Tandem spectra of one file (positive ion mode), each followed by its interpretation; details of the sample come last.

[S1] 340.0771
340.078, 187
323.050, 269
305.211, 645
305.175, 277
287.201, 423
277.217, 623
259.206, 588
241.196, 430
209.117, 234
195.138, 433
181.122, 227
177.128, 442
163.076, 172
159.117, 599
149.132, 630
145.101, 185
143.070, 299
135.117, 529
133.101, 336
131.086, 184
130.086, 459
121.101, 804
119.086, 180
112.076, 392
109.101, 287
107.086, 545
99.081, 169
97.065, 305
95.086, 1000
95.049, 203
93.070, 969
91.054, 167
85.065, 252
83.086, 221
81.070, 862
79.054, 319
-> Mass differences fit NH3 to 323.050. Small ions: 143.070 C7H11O3+, 135.117 C10H15+, 133.101 C10H13+, 131.086 C10H11+, 130.086 C6H12NO2+, 121.101 C9H13+, 119.086 C9H11+, 112.076 C6H10NO+, 109.101 C8H13+, 107.086 C8H11+, 99.081 C6H11O+, 97.065 C6H9O+, 95.086 C7H11+, 95.049 C6H7O+, 93.070 C7H9+, 91.054 C7H7+, 85.065 C5H9O+, 83.086 C6H11+, 81.070 C6H9+, 79.054 C6H7+. Possible markers: 91.054 (benzyl or tropylium). Ranked ion formulas (unconfirmed): C16H19ClNO3S+ 0.24. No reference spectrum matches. Retention time: 9.3 min.

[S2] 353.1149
335.222, 22
317.212, 25
277.044, 21
251.047, 203 C12H12O4P+ (loss of C5H10O2)
159.116, 22
151.112, 22
149.096, 20
133.101, 24
121.101, 26
121.065, 28
111.081, 20
109.101, 57 C8H13+
109.065, 25
107.086, 45 C8H11+
103.075, 1000 C5H11O2+
97.065, 23
95.086, 29
95.049, 20
93.070, 21
81.070, 23
-> Best ion formula, uncertain: C17H22O6P+. Likely class: Organic phosphoric acids and derivatives. Retention time: 9.3 min.
Structure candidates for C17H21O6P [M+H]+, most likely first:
  0.18 COCCOCCOP(=O)(Oc1ccccc1)Oc1ccccc1 (in silico)
  0.82 other

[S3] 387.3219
387.318, 83 precursor
369.311, 124 C21H41N2O3+ (loss of H2O)
351.301, 112 C21H39N2O2+ (loss of 2 H2O)
333.290, 28
284.258, 49 C17H34NO2+ (loss of C4H9NO2)
158.082, 22
157.097, 21
141.066, 26
133.097, 24
116.071, 93 C5H10NO2+
115.087, 1000 C5H11N2O+
-> [M+H]+ of C21H42N2O4; a weak lead is 3-hydroxyhexadecanoyl ornithine, CCCCCCCCCCCCCC(O)CC(=O)NC(CCCN)C(=O)O or something close to it. Likely class: Carboxylic acids and derivatives. Retention time: 9.3 min.
Structure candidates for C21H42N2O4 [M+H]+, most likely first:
  0.62 3-hydroxyhexadecanoyl ornithine, CCCCCCCCCCCCCC(O)CC(=O)NC(CCCN)C(=O)O
  0.38 other

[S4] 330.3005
295.189, 518
294.279, 1000 C19H36NO+ (loss of 2 H2O)
286.272, 229
285.148, 289
277.179, 517
267.195, 195
249.184, 195
178.099, 212
165.091, 203
153.091, 341 C9H13O2+ (loss of C10H27NO)
152.107, 201 C9H14NO+ (loss of C10H26O2)
151.075, 222
141.091, 517 C8H13O2+ (loss of C11H27NO)
139.075, 507 C8H11O2+ (loss of C11H29NO)
137.096, 425 C9H13O+ (loss of C10H27NO2)
135.116, 205 C10H15+ (loss of C9H25NO3)
133.101, 222 C10H13+ (loss of C9H27NO3)
127.075, 259 C7H11O2+
125.096, 527 C8H13O+
123.117, 214 C9H15+
123.080, 446 C8H11O+
121.101, 328 C9H13+
118.086, 314 C5H12NO2+
113.059, 205 C6H9O2+
111.081, 301 C7H11O+
109.101, 503 C8H13+
109.064, 265 C7H9O+
107.086, 472 C8H11+
105.070, 244 C8H9+
97.065, 221 C6H9O+
95.086, 596 C7H11+
95.049, 278 C6H7O+
93.070, 469 C7H9+
85.065, 289 C5H9O+
83.085, 263 C6H11+
81.070, 395 C6H9+
-> Best ion formula, uncertain: C19H40NO3+. Retention time: 9.3 min.

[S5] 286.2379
269.211, 319 C16H29O3+ (loss of NH3)
269.175, 89
268.297, 38
268.264, 1000
268.230, 36
251.202, 32
251.164, 53
233.154, 32
230.212, 436 C13H28NO2+ (loss of C3H4O)
213.185, 59 C13H25O2+ (loss of C3H7NO)
212.201, 155 C13H26NO+ (loss of C3H6O2)
210.186, 78 C13H24NO+ (loss of C3H8O2)
195.175, 167 C13H23O+ (loss of C3H9NO2)
177.164, 197 C13H21+ (loss of C3H11NO3)
175.148, 58 C13H19+ (loss of C3H13NO3)
153.091, 72 C9H13O2+ (loss of C7H19NO)
151.112, 37
142.123, 198 C8H16NO+ (loss of C8H16O2)
139.112, 43 C9H15O+ (loss of C7H17NO2)
135.117, 41 C10H15+ (loss of C6H17NO3)
133.101, 29
125.096, 43 C8H13O+ (loss of C8H19NO2)
123.117, 44 C9H15+ (loss of C7H17NO3)
121.101, 88 C9H13+ (loss of C7H19NO3)
111.081, 43 C7H11O+ (loss of C9H21NO2)
109.101, 97 C8H13+ (loss of C8H19NO3)
107.086, 54 C8H11+ (loss of C8H21NO3)
100.076, 134 C5H10NO+ (loss of C11H22O2)
97.101, 94 C7H13+ (loss of C9H19NO3)
97.065, 40 C6H9O+ (loss of C10H23NO2)
95.086, 160 C7H11+ (loss of C9H21NO3)
93.070, 29
86.060, 66 C4H8NO+
85.065, 29
83.086, 95 C6H11+
81.070, 90 C6H9+
-> Ion formula C16H32NO3+; adduct and structure open. Retention time: 9.3 min.

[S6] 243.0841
243.084, 756 precursor
226.081, 1000 C15H14S+•
225.128, 68
215.143, 22
211.057, 110 C14H11S+ (loss of CH4O)
201.128, 35
199.133, 250
197.133, 47
183.117, 72 C14H15+ (loss of COS)
137.096, 29
119.086, 28
109.101, 100
99.045, 25
95.086, 35
93.070, 21
81.070, 30
-> Ion C15H15OS+, likely [M+H]+ of C15H14OS; structure open. This scan alone may not settle the call. Retention time: 9.3 min.
Structure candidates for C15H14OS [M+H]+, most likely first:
  0.08 9,9-dimethylthioxanthene 10-oxide, CC1(C)c2ccccc2S(=O)c2ccccc21
  0.06 2,7-dimethyl-9H-thioxanthene 10-oxide, Cc1ccc2c(c1)Cc1cc(C)ccc1S2=O
  0.03 2-ethyl-8-methyldibenzothiophene 5-oxide, CCc1ccc2c(c1)-c1cc(C)ccc1S2=O
  0.03 1,2-dimethyl-9H-thioxanthene 10-oxide, Cc1ccc2c(c1C)Cc1ccccc1S2=O
  0.80 other

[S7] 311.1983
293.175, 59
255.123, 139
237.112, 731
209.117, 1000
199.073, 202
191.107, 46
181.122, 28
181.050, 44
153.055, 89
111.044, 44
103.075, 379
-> Small ions: 153.055 C8H9O3+, 103.075 C5H11O2+. Formula: undetermined. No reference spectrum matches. Retention time: 9.4 min.

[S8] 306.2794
306.279, 446 precursor
274.201, 26
243.159, 23
213.149, 301
199.133, 308
177.128, 1000 C12H17O+ (loss of C8H19N)
154.123, 21
137.096, 61 C9H13O+ (loss of C11H23N)
130.159, 410 C8H20N+ (loss of C12H16O)
119.086, 46 C9H11+ (loss of C11H25NO)
109.101, 56 C8H13+ (loss of C12H23NO)
103.075, 41
103.039, 22
99.044, 33
-> Ion C20H36NO+, likely [M+H]+ of C20H35NO; structure open. Retention time: 9.4 min.
Structure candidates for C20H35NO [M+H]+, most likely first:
  0.10 2-tert-butyl-6-[(dibutylamino)methyl]-4-methylphenol, CCCCN(CCCC)Cc1cc(C)cc(C(C)(C)C)c1O
  0.90 other

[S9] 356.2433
311.186, 587 C17H27O5+ (loss of C2H7N)
295.173, 124
293.175, 246 C17H25O4+ (loss of C2H9NO)
277.163, 30
255.123, 337 C13H19O5+ (loss of C6H15N)
237.112, 1000
209.117, 685 C12H17O3+ (loss of C7H17NO2)
199.074, 28
181.050, 30
153.055, 40
151.076, 468 C9H11O2+
135.081, 66 C9H11O+
133.029, 23
123.080, 24
111.080, 29
107.086, 22
103.076, 29
95.086, 36
93.070, 58 C7H9+
-> Ion C19H34NO5+, likely [M+NH4]+ of C19H30O5; structure open. Retention time: 9.4 min.

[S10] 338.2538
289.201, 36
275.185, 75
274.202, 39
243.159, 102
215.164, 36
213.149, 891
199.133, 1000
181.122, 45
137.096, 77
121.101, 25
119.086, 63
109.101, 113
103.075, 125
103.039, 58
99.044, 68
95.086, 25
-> Ion C16H36NO6+, likely [M+NH4]+ of C16H32O6; structure open. Much of the strong signal is not assigned to this ion. Retention time: 9.4 min.

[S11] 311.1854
311.185, 69 precursor
293.175, 78 C17H25O4+ (loss of H2O)
255.123, 188 C13H19O5+ (loss of C4H8)
237.112, 881 C13H17O4+ (loss of C4H10O)
209.117, 1000 C12H17O3+ (loss of C5H10O2)
199.073, 33
191.107, 45 C12H15O2+ (loss of C5H12O3)
181.122, 25
181.050, 41 C9H9O4+ (loss of C8H18O)
153.055, 86 C8H9O3+ (loss of C9H18O2)
111.044, 41 C6H7O2+
103.075, 65 C5H11O2+
-> Best ion formula, uncertain: C17H27O5+. Retention time: 9.4 min.

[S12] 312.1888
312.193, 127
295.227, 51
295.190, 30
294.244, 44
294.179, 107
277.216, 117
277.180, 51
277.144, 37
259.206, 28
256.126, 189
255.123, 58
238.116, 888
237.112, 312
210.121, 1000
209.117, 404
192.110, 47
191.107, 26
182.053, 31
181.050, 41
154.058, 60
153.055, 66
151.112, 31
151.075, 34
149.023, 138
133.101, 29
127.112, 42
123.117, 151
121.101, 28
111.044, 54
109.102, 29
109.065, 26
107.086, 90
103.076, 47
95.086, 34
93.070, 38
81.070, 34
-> Best ion formula, uncertain: C17H27O5+. The selected precursor is its M+1 isotope peak. Retention time: 9.4 min.

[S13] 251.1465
251.146, 1000 precursor
233.136, 92 C15H21S+ (loss of H2O)
218.112, 16
205.105, 415 C13H17S+ (loss of C2H6O)
204.097, 169 C13H16S+•
203.089, 10
200.156, 375 C15H20+•
199.148, 22 C15H19+ (loss of H4OS)
191.089, 307 C12H15S+ (loss of C3H8O)
189.073, 53 C12H13S+ (loss of C3H10O)
185.132, 47 C14H17+ (loss of CH6OS)
179.089, 228 C11H15S+ (loss of C4H8O)
177.073, 271 C11H13S+ (loss of C4H10O)
176.065, 26
175.057, 10
174.992, 22
172.125, 25
171.117, 68 C13H15+ (loss of C2H8OS)
164.065, 109 C10H12S+•
163.058, 303 C10H11S+ (loss of C5H12O)
162.050, 17
139.058, 10
133.101, 11
98.984, 469
-> Best ion formula, uncertain: C15H23OS+. Retention time: 9.4 min.

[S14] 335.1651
335.165, 1000 precursor
317.211, 21
299.201, 17
223.040, 66 C9H12NaO3S+ (loss of C8H16)
206.055, 113
191.068, 27 C9H12NaO3+ (loss of C8H16S)
189.052, 58 C9H10NaO3+ (loss of C8H18S)
184.089, 43
183.081, 13
174.065, 14
173.058, 625 C9H10NaO2+ (loss of C8H18OS)
145.101, 17
133.101, 13
123.080, 14
119.086, 15
109.101, 14
107.086, 20
100.989, 22
95.086, 14
81.070, 14
-> Ion C17H28NaO3S+, likely [M+Na]+ of C17H28O3S; structure open. This scan alone may not settle the call. Retention time: 9.4 min.

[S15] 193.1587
193.159, 851 precursor
178.078, 38
175.148, 812 C13H19+ (loss of H2O)
175.112, 72
175.075, 43
151.112, 65 C10H15O+ (loss of C3H6)
151.075, 37
149.133, 160 C11H17+ (loss of C2H4O)
147.117, 264 C11H15+ (loss of C2H6O)
137.096, 46 C9H13O+ (loss of C4H8)
137.060, 39
135.117, 162 C10H15+ (loss of C3H6O)
135.081, 78 C9H11O+ (loss of C4H10)
133.101, 406 C10H13+ (loss of C3H8O)
123.081, 68 C8H11O+ (loss of C5H10)
121.101, 105 C9H13+ (loss of C4H8O)
120.053, 1000
119.086, 301 C9H11+ (loss of C4H10O)
119.049, 558
111.080, 61 C7H11O+ (loss of C6H10)
109.101, 219 C8H13+ (loss of C5H8O)
109.065, 67 C7H9O+ (loss of C6H12)
107.086, 196 C8H11+ (loss of C5H10O)
105.070, 186 C8H9+ (loss of C5H12O)
101.079, 55
100.076, 40
97.065, 77 C6H9O+ (loss of C7H12)
95.086, 413 C7H11+ (loss of C6H10O)
93.070, 221 C7H9+ (loss of C6H12O)
91.054, 153 C7H7+ (loss of C6H14O)
87.045, 38
85.065, 43 C5H9O+ (loss of C8H12)
83.086, 54 C6H11+ (loss of C7H10O)
83.049, 41 C5H7O+ (loss of C8H14)
81.070, 234 C6H9+ (loss of C7H12O)
79.054, 64 C6H7+ (loss of C7H14O)
-> Ion formula C13H21O+; adduct and structure open. May be an in-source fragment. Retention time: 9.4 min.

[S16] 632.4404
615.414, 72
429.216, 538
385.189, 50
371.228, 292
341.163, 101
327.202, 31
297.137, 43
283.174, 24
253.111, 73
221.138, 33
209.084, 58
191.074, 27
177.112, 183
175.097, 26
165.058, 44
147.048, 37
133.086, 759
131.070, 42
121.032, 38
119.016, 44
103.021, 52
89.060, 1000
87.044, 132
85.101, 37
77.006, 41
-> Small ions: 133.086 C6H13O3+, 89.060 C4H9O2+, 87.044 C4H7O2+. Possible markers: 133.086 (polyethylene glycol unit), 89.060 (polyethylene glycol unit). Formula: undetermined. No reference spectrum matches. Retention time: 9.5 min.

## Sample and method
Source given for the study: environmental samples
MS platform: Q Exactive
Study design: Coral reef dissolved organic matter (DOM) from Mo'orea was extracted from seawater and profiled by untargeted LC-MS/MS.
Method: Q Exactive LC-MS/MS, PPL extract
Material: seawater DOM (PPL extract)
Setting: coral reef, Mo'orea
Title: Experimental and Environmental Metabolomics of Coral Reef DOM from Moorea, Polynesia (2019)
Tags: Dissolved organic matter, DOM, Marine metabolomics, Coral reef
